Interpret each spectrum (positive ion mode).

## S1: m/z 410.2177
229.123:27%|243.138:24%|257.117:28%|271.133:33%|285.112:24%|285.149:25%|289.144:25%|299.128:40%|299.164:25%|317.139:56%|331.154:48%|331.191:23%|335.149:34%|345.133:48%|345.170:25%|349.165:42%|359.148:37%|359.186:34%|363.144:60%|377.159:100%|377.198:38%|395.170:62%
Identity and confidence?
Likely formula C21H28O7 ([M+NH4]+, ion C21H32NO7+). This scan alone may not settle the call. Estimated probability 0.92. Elutes at 6.8 min.
Annotated peaks: 229.123 C15H17O2+ (C6H15NO5 lost); 243.138 C16H19O2+ (C5H13NO5 lost); 285.149 C18H21O3+ (C3H11NO4 lost); 289.144 C17H21O4+ (C4H11NO3 lost); 299.128 C18H19O4+ (C3H13NO3 lost); 299.164 C19H23O3+ (C2H9NO4 lost); 317.139 C18H21O5+ (C3H11NO2 lost); 331.154 C19H23O5+ (C2H9NO2 lost); 331.191 C20H27O4+ (CH5NO3 lost); 335.149 C18H23O6+ (C3H9NO lost); 345.170 C20H25O5+ (CH7NO2 lost); 349.165 C19H25O6+ (C2H7NO lost)

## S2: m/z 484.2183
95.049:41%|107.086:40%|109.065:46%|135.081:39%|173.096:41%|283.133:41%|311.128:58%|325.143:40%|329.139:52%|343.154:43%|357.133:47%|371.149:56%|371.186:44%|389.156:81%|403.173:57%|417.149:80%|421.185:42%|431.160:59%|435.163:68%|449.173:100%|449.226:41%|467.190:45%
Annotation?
The ion is C23H34NO10+. Estimated probability 1.00. Elutes at 6.8 min.
Annotated peaks: 95.049 C6H7O+; 107.086 C8H11+; 109.065 C7H9O+; 135.081 C9H11O+; 173.096 C12H13O+; 325.143 C20H21O4+ (C3H13NO6 lost); 343.154 C20H23O5+ (C3H11NO5 lost); 357.133 C20H21O6+ (C3H13NO4 lost); 371.149 C21H23O6+ (C2H11NO4 lost); 371.186 C22H27O5+ (CH7NO5 lost)

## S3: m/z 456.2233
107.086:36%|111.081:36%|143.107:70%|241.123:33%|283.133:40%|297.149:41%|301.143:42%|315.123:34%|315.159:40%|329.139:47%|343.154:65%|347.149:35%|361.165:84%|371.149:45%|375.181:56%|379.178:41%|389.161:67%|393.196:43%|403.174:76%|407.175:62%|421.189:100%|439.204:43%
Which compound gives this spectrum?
Likely formula C22H30O9 ([M+NH4]+, ion C22H34NO9+). Estimated probability 0.97. Elutes at 6.8 min.
Annotated peaks: 107.086 C8H11+; 111.081 C7H11O+; 143.107 C8H15O2+; 241.123 C16H17O2+; 297.149 C19H21O3+ (C3H13NO6 lost); 315.159 C19H23O4+ (C3H11NO5 lost); 329.139 C19H21O5+ (C3H13NO4 lost); 343.154 C20H23O5+ (C2H11NO4 lost); 347.149 C19H23O6+ (C3H11NO3 lost); 361.165 C20H25O6+ (C2H9NO3 lost); 371.149 C21H23O6+ (CH11NO3 lost); 375.181 C21H27O6+ (CH7NO3 lost); 389.161 C21H25O7+ (CH9NO2 lost)

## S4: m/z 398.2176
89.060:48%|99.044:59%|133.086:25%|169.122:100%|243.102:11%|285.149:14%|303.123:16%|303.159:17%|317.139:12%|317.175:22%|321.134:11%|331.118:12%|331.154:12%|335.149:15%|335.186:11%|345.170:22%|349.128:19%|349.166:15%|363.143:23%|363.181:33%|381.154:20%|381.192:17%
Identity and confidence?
Likely formula C20H28O7 ([M+NH4]+, ion C20H32NO7+). Estimated probability 0.86. Elutes at 6.8 min.
Annotated peaks: 89.060 C4H9O2+; 99.044 C5H7O2+; 133.086 C6H13O3+; 169.122 C10H17O2+; 285.149 C18H21O3+ (C2H11NO4 lost); 303.123 C17H19O5+ (C3H13NO2 lost); 303.159 C18H23O4+ (C2H9NO3 lost); 317.139 C18H21O5+ (C2H11NO2 lost); 317.175 C19H25O4+ (CH7NO3 lost); 321.134 C17H21O6+ (C3H11NO lost); 331.154 C19H23O5+ (CH9NO2 lost); 335.149 C18H23O6+ (C2H9NO lost); 335.186 C19H27O5+ (CH5NO2 lost); 345.170 C20H25O5+ (2 H2O + NH3 lost); 349.166 C19H25O6+ (CH7NO lost); 363.181 C20H27O6+ (H2O + NH3 lost); 381.192 C20H29O7+ (NH3 lost)

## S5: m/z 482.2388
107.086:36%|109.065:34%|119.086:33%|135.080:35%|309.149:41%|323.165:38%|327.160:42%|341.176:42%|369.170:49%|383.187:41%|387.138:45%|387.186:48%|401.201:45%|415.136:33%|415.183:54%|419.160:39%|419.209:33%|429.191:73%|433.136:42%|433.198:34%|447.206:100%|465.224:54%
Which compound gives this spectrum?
The ion is C24H36NO9+. This scan alone may not settle the call. Estimated probability 0.97. Elutes at 6.9 min.
Annotated peaks: 107.086 C8H11+; 109.065 C7H9O+; 119.086 C9H11+; 135.080 C9H11O+; 323.165 C21H23O3+ (C3H13NO6 lost); 341.176 C21H25O4+ (C3H11NO5 lost); 369.170 C22H25O5+ (C2H11NO4 lost); 415.183 C19H29NO9+•; 429.191 C24H29O7+ (2 H2O + NH3 lost)

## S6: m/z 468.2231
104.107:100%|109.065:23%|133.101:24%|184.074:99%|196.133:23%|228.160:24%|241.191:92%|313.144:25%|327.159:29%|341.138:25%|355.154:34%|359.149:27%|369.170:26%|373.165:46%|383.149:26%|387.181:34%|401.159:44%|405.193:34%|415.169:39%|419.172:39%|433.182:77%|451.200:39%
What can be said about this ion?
Small ions: 133.101 C10H13+, 109.065 C7H9O+, 104.107 C5H14NO+. Often a marker: 104.107 (choline); isomers are possible. No formula scored well. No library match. Elutes at 6.9 min.

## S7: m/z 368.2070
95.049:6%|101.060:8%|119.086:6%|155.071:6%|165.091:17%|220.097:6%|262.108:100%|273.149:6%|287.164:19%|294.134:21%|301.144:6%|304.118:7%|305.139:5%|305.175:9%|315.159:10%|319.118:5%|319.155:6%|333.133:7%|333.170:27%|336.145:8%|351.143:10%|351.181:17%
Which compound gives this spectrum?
The ion is C19H30NO6+. Elutes at 6.9 min.

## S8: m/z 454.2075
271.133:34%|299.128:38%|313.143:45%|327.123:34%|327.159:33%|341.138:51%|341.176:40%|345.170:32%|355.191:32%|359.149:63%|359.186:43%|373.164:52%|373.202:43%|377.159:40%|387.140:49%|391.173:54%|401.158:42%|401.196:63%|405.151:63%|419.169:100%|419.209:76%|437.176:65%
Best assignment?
The ion is C22H32NO9+. Estimated probability 1.00. Elutes at 6.9 min.
Annotated peaks: 271.133 C17H19O3+ (C5H13NO6 lost); 313.143 C19H21O4+ (C3H11NO5 lost); 327.123 C19H19O5+ (C3H13NO4 lost); 327.159 C20H23O4+ (C2H9NO5 lost); 341.138 C20H21O5+ (C2H11NO4 lost); 341.176 C21H25O4+ (CH7NO5 lost); 345.170 C20H25O5+ (C2H7NO4 lost); 359.149 C20H23O6+ (C2H9NO3 lost); 359.186 C21H27O5+ (CH5NO4 lost); 373.164 C21H25O6+ (CH7NO3 lost); 377.159 C20H25O7+ (C2H7NO2 lost)

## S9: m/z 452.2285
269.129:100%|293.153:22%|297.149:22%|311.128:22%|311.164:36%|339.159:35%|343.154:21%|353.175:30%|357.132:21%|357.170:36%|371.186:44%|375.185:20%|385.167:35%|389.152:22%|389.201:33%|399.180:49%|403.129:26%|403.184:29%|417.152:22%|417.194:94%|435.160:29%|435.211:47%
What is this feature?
Best ion formula, uncertain: C23H34NO8+. Estimated probability 0.54. Elutes at 7.0 min.
Annotated peaks: 293.153 C20H21O2+ (C3H13NO6 lost); 311.164 C20H23O3+ (C3H11NO5 lost); 339.159 C21H23O4+ (C2H11NO4 lost); 343.154 C20H23O5+ (C3H11NO3 lost); 353.175 C22H25O4+ (CH9NO4 lost); 357.170 C21H25O5+ (C2H9NO3 lost); 371.186 C22H27O5+ (CH7NO3 lost); 399.180 C23H27O6+ (2 H2O + NH3 lost)

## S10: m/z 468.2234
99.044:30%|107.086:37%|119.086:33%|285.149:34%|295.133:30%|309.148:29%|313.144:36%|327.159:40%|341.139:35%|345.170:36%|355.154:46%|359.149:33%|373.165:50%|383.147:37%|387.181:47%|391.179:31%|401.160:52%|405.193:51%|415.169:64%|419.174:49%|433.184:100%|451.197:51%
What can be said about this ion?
Likely formula C23H30O9 ([M+NH4]+, ion C23H34NO9+). Estimated probability 0.96. Elutes at 7.0 min.
Annotated peaks: 99.044 C5H7O2+; 107.086 C8H11+; 119.086 C9H11+; 285.149 C18H21O3+ (C5H13NO6 lost); 309.148 C20H21O3+ (C3H13NO6 lost); 327.159 C20H23O4+ (C3H11NO5 lost); 341.139 C20H21O5+ (C3H13NO4 lost); 345.170 C20H25O5+ (C3H9NO4 lost); 355.154 C21H23O5+ (C2H11NO4 lost); 359.149 C20H23O6+ (C3H11NO3 lost); 373.165 C21H25O6+ (C2H9NO3 lost); 387.181 C22H27O6+ (CH7NO3 lost); 401.160 C22H25O7+ (CH9NO2 lost); 451.197 C23H31O9+ (NH3 lost)

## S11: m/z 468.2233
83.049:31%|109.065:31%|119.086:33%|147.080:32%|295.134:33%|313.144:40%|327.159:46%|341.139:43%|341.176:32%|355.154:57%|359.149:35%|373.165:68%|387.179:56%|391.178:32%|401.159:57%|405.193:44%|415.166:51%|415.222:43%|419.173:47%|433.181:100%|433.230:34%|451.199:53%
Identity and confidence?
Likely formula C23H30O9 ([M+NH4]+, ion C23H34NO9+). Estimated probability 0.96. Elutes at 7.1 min.
Annotated peaks: 83.049 C5H7O+; 109.065 C7H9O+; 119.086 C9H11+; 147.080 C10H11O+; 327.159 C20H23O4+ (C3H11NO5 lost); 341.139 C20H21O5+ (C3H13NO4 lost); 341.176 C21H25O4+ (C2H9NO5 lost); 355.154 C21H23O5+ (C2H11NO4 lost); 359.149 C20H23O6+ (C3H11NO3 lost); 373.165 C21H25O6+ (C2H9NO3 lost); 401.159 C22H25O7+ (CH9NO2 lost)

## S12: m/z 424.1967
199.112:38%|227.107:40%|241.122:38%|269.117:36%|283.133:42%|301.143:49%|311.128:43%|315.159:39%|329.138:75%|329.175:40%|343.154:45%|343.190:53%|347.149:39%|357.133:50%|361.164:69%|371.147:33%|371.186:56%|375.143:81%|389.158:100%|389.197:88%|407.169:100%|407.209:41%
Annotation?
Likely formula C21H26O8 ([M+NH4]+, ion C21H30NO8+). Estimated probability 0.92. Elutes at 7.1 min.
Annotated peaks: 199.112 C14H15O+; 227.107 C15H15O2+ (C6H15NO6 lost); 241.122 C16H17O2+ (C5H13NO6 lost); 283.133 C18H19O3+ (C3H11NO5 lost); 301.143 C18H21O4+ (C3H9NO4 lost); 311.128 C19H19O4+ (C2H11NO4 lost); 315.159 C19H23O4+ (C2H7NO4 lost); 329.138 C19H21O5+ (C2H9NO3 lost); 329.175 C20H25O4+ (CH5NO4 lost); 343.154 C20H23O5+ (CH7NO3 lost); 347.149 C19H23O6+ (C2H7NO2 lost); 357.133 C20H21O6+ (CH9NO2 lost); 361.164 C20H25O6+ (CH5NO2 lost); 375.143 C20H23O7+ (CH7NO lost)

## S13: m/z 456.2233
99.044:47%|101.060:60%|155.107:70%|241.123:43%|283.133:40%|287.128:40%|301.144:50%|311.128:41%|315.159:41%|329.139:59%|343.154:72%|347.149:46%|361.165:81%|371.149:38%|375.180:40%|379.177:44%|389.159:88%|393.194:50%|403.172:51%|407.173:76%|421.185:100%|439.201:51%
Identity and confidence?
Likely formula C22H30O9 ([M+NH4]+, ion C22H34NO9+). Estimated probability 0.96. Elutes at 7.2 min.
Annotated peaks: 99.044 C5H7O2+; 101.060 C5H9O2+; 155.107 C9H15O2+; 241.123 C16H17O2+; 311.128 C19H19O4+ (C3H15NO5 lost); 315.159 C19H23O4+ (C3H11NO5 lost); 329.139 C19H21O5+ (C3H13NO4 lost); 343.154 C20H23O5+ (C2H11NO4 lost); 347.149 C19H23O6+ (C3H11NO3 lost); 361.165 C20H25O6+ (C2H9NO3 lost); 371.149 C21H23O6+ (CH11NO3 lost); 375.180 C21H27O6+ (CH7NO3 lost); 389.159 C21H25O7+ (CH9NO2 lost)

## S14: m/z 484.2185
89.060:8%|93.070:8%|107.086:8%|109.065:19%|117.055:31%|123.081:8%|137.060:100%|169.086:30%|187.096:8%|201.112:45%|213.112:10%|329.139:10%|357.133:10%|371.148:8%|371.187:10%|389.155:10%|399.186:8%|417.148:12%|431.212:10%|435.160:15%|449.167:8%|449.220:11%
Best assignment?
Likely formula C23H30O10 ([M+NH4]+, ion C23H34NO10+). This scan alone may not settle the call. Estimated probability 0.91. Elutes at 7.2 min.
Annotated peaks: 89.060 C4H9O2+; 93.070 C7H9+; 107.086 C8H11+; 109.065 C7H9O+; 117.055 C5H9O3+; 123.081 C8H11O+; 137.060 C8H9O2+; 169.086 C9H13O3+; 187.096 C9H15O4+; 201.112 C10H17O4+; 213.112 C11H17O4+; 357.133 C20H21O6+ (C3H13NO4 lost); 371.187 C22H27O5+ (CH7NO5 lost)

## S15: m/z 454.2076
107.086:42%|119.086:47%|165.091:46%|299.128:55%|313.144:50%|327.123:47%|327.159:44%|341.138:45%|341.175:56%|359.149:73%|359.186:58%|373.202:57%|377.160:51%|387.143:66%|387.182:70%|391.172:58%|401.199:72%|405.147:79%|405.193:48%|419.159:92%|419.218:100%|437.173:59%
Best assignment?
Likely formula C22H28O9 ([M+NH4]+, ion C22H32NO9+). Estimated probability 0.88. Elutes at 7.2 min.
Annotated peaks: 107.086 C8H11+; 119.086 C9H11+; 165.091 C10H13O2+; 313.144 C19H21O4+ (C3H11NO5 lost); 327.123 C19H19O5+ (C3H13NO4 lost); 327.159 C20H23O4+ (C2H9NO5 lost); 341.138 C20H21O5+ (C2H11NO4 lost); 341.175 C21H25O4+ (CH7NO5 lost); 359.149 C20H23O6+ (C2H9NO3 lost); 359.186 C21H27O5+ (CH5NO4 lost); 377.160 C20H25O7+ (C2H7NO2 lost)

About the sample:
Source given for the study: Ocean Environmental Samples
Acquired on: Q Exactive
Method: Q Exactive
Dataset: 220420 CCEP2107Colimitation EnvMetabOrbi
